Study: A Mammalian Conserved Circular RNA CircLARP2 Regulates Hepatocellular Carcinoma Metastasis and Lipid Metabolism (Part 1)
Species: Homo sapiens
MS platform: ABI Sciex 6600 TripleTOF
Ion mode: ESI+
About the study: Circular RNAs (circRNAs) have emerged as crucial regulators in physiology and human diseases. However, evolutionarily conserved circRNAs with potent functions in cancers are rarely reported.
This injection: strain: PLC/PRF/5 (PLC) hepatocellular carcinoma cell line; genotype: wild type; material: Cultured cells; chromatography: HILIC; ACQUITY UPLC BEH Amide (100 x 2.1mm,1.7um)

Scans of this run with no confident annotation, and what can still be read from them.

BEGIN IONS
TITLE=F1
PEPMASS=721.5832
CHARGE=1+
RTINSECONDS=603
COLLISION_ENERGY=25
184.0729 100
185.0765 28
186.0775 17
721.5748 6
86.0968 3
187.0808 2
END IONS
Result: Likely formula C39H81N2O7P ([M+H]+, ion C39H82N2O7P+). Estimated probability 0.73.
Assigned peaks: 184.0729 C5H15NO4P+

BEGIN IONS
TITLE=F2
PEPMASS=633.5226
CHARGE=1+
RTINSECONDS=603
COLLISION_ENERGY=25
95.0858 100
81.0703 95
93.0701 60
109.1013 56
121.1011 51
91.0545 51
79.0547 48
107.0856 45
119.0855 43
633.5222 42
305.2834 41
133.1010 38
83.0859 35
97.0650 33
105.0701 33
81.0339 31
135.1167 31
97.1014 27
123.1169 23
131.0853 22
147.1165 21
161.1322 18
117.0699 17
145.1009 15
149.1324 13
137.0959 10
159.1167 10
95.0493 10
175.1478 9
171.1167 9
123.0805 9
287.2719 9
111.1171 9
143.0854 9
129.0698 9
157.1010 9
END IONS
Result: Tentative composition C43H69O3+.
Assigned peaks: 633.5222 C43H69O3+ precursor; 305.2834 C21H37O+; 175.1478 C13H19+; 171.1167 C13H15+; 161.1322 C12H17+; 159.1167 C12H15+; 157.1010 C12H13+; 149.1324 C11H17+; 147.1165 C11H15+; 145.1009 C11H13+; 143.0854 C11H11+; 137.0959 C9H13O+; 135.1167 C10H15+; 133.1010 C10H13+; 131.0853 C10H11+; 129.0698 C10H9+; 123.1169 C9H15+; 123.0805 C8H11O+; 121.1011 C9H13+; 119.0855 C9H11+; 117.0699 C9H9+; 111.1171 C8H15+; 109.1013 C8H13+; 107.0856 C8H11+; 105.0701 C8H9+; 97.1014 C7H13+; 97.0650 C6H9O+; 95.0858 C7H11+; 95.0493 C6H7O+; 93.0701 C7H9+; 91.0545 C7H7+; 83.0859 C6H11+; 81.0703 C6H9+; 81.0339 C5H5O+; 79.0547 C6H7+

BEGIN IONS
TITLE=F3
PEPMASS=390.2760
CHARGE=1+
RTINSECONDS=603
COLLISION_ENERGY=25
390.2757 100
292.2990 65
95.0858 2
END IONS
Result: Composition C20H41NO4P+; not identified further.

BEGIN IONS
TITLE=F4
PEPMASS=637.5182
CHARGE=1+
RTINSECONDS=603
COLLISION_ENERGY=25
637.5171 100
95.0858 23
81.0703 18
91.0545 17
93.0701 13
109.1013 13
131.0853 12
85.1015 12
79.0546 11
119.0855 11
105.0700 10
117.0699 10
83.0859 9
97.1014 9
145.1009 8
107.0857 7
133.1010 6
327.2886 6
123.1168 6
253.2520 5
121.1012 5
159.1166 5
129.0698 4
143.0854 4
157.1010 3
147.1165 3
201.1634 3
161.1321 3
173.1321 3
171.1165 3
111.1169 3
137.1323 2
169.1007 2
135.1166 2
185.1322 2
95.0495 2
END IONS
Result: Tentative composition C42H69O4+.
Assigned peaks: 637.5171 C42H69O4+ precursor; 327.2886 C20H39O3+; 253.2520 C17H33O+; 201.1634 C15H21+; 185.1322 C14H17+; 173.1321 C13H17+; 171.1165 C13H15+; 169.1007 C13H13+; 161.1321 C12H17+; 159.1166 C12H15+; 157.1010 C12H13+; 147.1165 C11H15+; 145.1009 C11H13+; 143.0854 C11H11+; 137.1323 C10H17+; 135.1166 C10H15+; 133.1010 C10H13+; 131.0853 C10H11+; 129.0698 C10H9+; 123.1168 C9H15+; 121.1012 C9H13+; 119.0855 C9H11+; 117.0699 C9H9+; 111.1169 C8H15+; 109.1013 C8H13+; 107.0857 C8H11+; 105.0700 C8H9+; 97.1014 C7H13+; 95.0858 C7H11+; 95.0495 C6H7O+; 93.0701 C7H9+; 91.0545 C7H7+; 85.1015 C6H13+; 83.0859 C6H11+; 81.0703 C6H9+; 79.0546 C6H7+

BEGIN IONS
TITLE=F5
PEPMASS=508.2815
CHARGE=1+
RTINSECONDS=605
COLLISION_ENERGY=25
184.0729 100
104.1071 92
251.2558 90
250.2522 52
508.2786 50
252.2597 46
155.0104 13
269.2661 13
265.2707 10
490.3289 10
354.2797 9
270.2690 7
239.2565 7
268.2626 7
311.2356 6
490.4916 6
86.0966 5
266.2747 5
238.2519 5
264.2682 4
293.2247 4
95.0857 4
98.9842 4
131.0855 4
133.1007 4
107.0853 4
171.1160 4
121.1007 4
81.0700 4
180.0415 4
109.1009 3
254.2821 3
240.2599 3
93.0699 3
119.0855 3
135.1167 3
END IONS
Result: Probably LPE 22:6, C27H44NO7P, as [M+H-H2O]+. A better scan would help confirm this. Estimated probability 0.75.
Assigned peaks: 508.2786 C27H43NO6P+ precursor; 354.2797 C24H36NO+ (loss of C3H7O5P); 311.2356 C15H36O4P+ (loss of C12H7NO2); 293.2247 C15H34O3P+; 264.2682 C18H34N+; 250.2522 C17H32N+; 184.0729 C5H15NO4P+; 155.0104 C3H8O5P+; 104.1071 C5H14NO+; 95.0857 C7H11+; 86.0966 C5H12N+

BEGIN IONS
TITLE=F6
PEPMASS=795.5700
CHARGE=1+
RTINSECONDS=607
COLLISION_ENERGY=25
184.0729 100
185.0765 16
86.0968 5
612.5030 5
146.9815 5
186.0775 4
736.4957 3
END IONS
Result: Tentative composition C45H81NO8P+. The spectrum may be mixed.

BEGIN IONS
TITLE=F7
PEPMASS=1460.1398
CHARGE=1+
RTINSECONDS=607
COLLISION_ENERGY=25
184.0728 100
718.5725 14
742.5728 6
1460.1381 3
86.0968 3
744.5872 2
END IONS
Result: Tentative composition C82H161N2O14P2+.
Assigned peaks: 1460.1381 C82H161N2O14P2+ precursor; 184.0728 C5H15NO4P+

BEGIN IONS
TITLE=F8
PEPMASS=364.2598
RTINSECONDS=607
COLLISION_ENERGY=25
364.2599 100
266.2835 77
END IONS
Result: Tentative composition C18H39NO4P+. May be an in-source fragment. Estimated probability 0.67.
Assigned peaks: 364.2599 C18H39NO4P+ precursor; 266.2835 C18H36N+ (loss of H3PO4)
